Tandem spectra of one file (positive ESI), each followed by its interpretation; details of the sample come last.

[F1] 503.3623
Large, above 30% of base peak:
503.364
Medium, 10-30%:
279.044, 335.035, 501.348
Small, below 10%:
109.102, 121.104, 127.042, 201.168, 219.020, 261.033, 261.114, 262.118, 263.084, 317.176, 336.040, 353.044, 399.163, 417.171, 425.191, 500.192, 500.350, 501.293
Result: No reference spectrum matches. No confident formula. Fragments with one fitting formula: 109.102 C8H13+. It comes off at 5.7 min.

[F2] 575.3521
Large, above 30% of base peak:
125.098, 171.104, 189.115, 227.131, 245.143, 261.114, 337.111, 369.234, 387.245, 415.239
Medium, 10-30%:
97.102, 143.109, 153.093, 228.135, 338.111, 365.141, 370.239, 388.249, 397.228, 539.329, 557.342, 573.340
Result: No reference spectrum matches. Tentative formulas, best first: C35H47N2O5+ 0.28. Precursor loses H2O to 557.342, 2 H2O to 539.329. Fragments with one fitting formula: 125.098 C8H13O+, 97.102 C7H13+. It comes off at 5.7 min.

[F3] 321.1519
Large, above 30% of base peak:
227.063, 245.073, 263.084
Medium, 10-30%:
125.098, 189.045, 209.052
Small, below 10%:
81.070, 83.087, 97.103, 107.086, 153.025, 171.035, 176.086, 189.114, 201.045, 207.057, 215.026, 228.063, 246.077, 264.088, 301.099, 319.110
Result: Reads as metal adduct ion. (p = 0.56). It comes off at 5.8 min.

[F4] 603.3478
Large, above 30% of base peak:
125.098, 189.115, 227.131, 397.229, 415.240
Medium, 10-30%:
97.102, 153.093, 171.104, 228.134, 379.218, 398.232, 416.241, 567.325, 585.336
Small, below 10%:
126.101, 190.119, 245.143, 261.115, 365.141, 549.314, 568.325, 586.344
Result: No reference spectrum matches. No confident formula. Precursor loses H2O to 585.336, 2 H2O to 567.325. Fragments with one fitting formula: 97.102 C7H13+. It comes off at 5.8 min.

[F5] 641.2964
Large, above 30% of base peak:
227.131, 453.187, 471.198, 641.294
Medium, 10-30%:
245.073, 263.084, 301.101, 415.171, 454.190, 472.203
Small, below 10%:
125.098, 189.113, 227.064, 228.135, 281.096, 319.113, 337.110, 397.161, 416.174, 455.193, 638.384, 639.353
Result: Tentative composition C30H50KO12+. It comes off at 5.8 min.
Peak assignments: 641.294: C30H50KO12+ (precursor); 471.198: C21H36KO9+; 453.187: C21H34KO8+; 415.171: C18H32KO8+; 397.161: C18H30KO7+; 245.073: C16H14K+; 227.131: C12H19O4+; 189.113: C9H17O4+

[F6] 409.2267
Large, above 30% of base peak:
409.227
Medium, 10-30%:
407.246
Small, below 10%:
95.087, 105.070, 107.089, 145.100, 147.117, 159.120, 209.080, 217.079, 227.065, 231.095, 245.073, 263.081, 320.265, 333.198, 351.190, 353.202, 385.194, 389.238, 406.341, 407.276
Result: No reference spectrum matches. No confident formula. Fragments with one fitting formula: 95.087 C7H11+. It comes off at 5.8 min.

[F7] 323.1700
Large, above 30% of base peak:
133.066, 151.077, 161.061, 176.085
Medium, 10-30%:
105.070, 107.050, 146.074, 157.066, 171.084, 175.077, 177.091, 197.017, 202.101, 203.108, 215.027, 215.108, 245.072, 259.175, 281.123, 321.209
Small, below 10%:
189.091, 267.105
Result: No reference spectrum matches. Tentative formulas, best first: C18H27O3S+ 0.21. Precursor loses C3H6 to 281.123. It comes off at 5.8 min.

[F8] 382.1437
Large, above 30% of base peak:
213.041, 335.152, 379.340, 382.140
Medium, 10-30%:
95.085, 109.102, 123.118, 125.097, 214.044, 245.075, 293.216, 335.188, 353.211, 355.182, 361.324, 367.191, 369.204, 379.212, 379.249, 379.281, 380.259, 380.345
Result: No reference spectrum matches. No confident formula. Fragments with one fitting formula: 123.118 C9H15+, 109.102 C8H13+. It comes off at 5.9 min.

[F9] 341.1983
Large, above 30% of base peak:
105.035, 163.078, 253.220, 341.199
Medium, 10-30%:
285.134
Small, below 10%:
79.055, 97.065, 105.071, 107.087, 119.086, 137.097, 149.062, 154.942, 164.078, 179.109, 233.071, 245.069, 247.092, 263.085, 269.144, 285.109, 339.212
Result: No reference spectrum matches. No confident formula. Precursor loses C4H8 to 285.134. Fragments with one fitting formula: 107.087 C8H11+, 79.055 C6H7+. It comes off at 5.9 min.

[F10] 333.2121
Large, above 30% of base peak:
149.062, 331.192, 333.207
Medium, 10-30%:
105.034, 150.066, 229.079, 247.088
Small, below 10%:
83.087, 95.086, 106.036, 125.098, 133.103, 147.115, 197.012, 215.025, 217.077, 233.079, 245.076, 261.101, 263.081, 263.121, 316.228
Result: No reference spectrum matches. Tentative formulas, best first: C17H33O4S+ 0.20. Fragments with one fitting formula: 125.098 C8H13O+, 83.087 C6H11+. It comes off at 5.9 min.

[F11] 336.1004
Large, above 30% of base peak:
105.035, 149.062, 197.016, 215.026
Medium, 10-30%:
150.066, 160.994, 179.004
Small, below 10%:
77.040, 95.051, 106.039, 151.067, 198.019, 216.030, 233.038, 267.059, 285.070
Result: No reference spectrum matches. Tentative formulas, best first: C15H18N3O4S+ 0.57. If right, neutral C15H17N3O4S, [M+H]+. If C15H18N3O4S+: main product ions: 233.038 C11H9N2O2S+, 215.026 C11H7N2OS+, 95.051 C6H7O+, 77.040 C6H5+. It comes off at 6.0 min.

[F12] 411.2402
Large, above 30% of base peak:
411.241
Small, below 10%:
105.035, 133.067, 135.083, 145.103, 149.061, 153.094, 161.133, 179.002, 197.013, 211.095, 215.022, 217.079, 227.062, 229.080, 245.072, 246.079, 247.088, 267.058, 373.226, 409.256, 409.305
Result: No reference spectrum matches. No confident formula. It comes off at 6.1 min.

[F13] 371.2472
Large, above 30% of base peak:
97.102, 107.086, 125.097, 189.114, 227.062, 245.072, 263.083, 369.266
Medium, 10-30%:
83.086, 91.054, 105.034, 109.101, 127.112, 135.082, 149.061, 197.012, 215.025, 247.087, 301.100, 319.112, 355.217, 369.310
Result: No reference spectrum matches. No confident formula. Fragments with one fitting formula: 107.086 C8H11+, 97.102 C7H13+, 83.086 C6H11+. It comes off at 6.1 min.

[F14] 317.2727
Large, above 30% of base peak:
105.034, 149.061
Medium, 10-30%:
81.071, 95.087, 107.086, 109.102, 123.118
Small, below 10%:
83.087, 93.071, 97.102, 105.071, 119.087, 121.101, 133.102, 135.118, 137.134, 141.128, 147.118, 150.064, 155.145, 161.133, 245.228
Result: Composition C18H37O4+; not identified further. This scan alone may not settle the call. It comes off at 6.2 min.

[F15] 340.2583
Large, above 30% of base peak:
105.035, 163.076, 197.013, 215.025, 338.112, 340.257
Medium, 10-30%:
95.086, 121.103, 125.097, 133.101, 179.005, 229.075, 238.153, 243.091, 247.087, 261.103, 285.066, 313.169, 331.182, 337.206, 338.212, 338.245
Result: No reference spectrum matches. No confident formula. Fragments with one fitting formula: 121.103 C9H13+, 95.086 C7H11+. It comes off at 6.2 min.

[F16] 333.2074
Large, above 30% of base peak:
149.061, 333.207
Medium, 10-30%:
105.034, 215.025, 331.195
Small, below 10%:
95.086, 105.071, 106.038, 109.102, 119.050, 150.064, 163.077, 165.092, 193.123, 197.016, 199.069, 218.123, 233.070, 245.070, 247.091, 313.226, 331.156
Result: Tentative composition C18H30NaO4+. Another ion of the same compound would help confirm this. (p = 0.59). It comes off at 6.3 min.
Peak assignments: 333.207: C18H30NaO4+ (precursor); 193.123: C12H17O2+; 163.077: C10H11O2+; 149.061: C9H9O2+; 105.071: C8H9+; 105.034: C7H5O+; 95.086: C7H11+

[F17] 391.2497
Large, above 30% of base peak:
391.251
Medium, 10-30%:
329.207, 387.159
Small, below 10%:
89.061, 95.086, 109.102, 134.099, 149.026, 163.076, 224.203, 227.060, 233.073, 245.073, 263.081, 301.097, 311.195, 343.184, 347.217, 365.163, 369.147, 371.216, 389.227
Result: Tentative composition C21H36NaO5+. Another ion of the same compound would help confirm this. It comes off at 6.4 min.

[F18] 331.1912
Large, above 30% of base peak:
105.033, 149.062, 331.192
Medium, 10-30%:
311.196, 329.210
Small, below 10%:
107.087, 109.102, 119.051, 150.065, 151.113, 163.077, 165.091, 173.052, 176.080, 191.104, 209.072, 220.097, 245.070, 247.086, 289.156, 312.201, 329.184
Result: Tentatively 2-(2-heptoxyethoxy)ethyl benzoate, CCCCCCCOCCOCCOC(=O)c1ccccc1 (C18H28O4, [M+Na]+). (p = 0.54). It comes off at 6.4 min.
Peak assignments: 331.192: C18H28NaO4+ (precursor); 191.104: C10H16NaO2+; 163.077: C10H11O2+; 149.062: C9H9O2+; 119.051: C8H7O+; 109.102: C8H13+
Ranked candidates for C18H28O4 [M+Na]+: 2-(2-heptoxyethoxy)ethyl benzoate, CCCCCCCOCCOCCOC(=O)c1ccccc1, p=54%; none of these, p=46%

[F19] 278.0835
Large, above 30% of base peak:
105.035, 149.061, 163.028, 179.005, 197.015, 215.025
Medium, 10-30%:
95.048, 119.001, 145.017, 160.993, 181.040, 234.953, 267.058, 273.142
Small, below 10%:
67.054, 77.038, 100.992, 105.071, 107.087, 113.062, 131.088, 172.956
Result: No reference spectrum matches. No confident formula. Fragments with one fitting formula: 107.087 C8H11+. It comes off at 6.4 min.

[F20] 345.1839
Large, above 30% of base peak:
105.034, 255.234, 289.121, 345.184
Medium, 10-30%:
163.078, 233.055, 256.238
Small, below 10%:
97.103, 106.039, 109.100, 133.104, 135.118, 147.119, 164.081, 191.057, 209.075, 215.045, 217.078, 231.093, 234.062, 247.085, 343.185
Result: Tentative composition C15H31NaO5P+. Likely class: Organic phosphonic acids and derivatives. This scan alone may not settle the call. (p = 0.73). It comes off at 6.4 min.
Peak assignments: 345.184: C15H31NaO5P+ (precursor); 289.121: C11H23NaO5P+ loss of C4H8; 233.055: C7H15NaO5P+; 215.045: C7H13NaO4P+; 135.118: C10H15+; 105.034: C7H5O+
Ranked candidates for C15H31O5P [M+Na]+: butyl 3-dibutoxyphosphorylpropanoate, CCCCOC(=O)CCP(=O)(OCCCC)OCCCC, p=29%; butyl 2-dibutoxyphosphorylpropanoate, CCCCOC(=O)C(C)P(=O)(OCCCC)OCCCC, p=4%; none of these, p=67%

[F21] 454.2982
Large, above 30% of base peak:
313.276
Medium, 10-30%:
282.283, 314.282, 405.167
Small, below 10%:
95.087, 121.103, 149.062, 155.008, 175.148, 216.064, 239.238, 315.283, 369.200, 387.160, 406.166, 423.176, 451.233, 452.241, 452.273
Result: Composition C21H45NO7P+; not identified further. Likely class: Glycerophospholipids. This scan alone may not settle the call. (p = 0.95). It comes off at 6.4 min.
Peak assignments: 313.276: C19H37O3+; 95.087: C7H11+

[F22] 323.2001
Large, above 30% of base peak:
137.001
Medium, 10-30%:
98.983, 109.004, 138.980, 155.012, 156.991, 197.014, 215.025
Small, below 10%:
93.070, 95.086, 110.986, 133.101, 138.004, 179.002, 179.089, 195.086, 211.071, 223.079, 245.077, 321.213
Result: Tentative composition C15H32O5P+. Likely class: Organic phosphonic acids and derivatives. (p = 0.74). It comes off at 6.5 min.
Peak assignments: 138.980: C2H4O5P+; 137.001: C3H6O4P+; 133.101: C10H13+; 110.986: CH4O4P+; 109.004: C2H6O3P+; 98.983: H4O4P+
Ranked candidates for C15H31O5P [M+H]+: butyl 3-dibutoxyphosphorylpropanoate, CCCCOC(=O)CCP(=O)(OCCCC)OCCCC, p=35%; butyl 2-dibutoxyphosphorylpropanoate, CCCCOC(=O)C(C)P(=O)(OCCCC)OCCCC, p=7%; none of these, p=58%

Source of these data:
Source: Homo sapiens
Acquired on: impact
Sample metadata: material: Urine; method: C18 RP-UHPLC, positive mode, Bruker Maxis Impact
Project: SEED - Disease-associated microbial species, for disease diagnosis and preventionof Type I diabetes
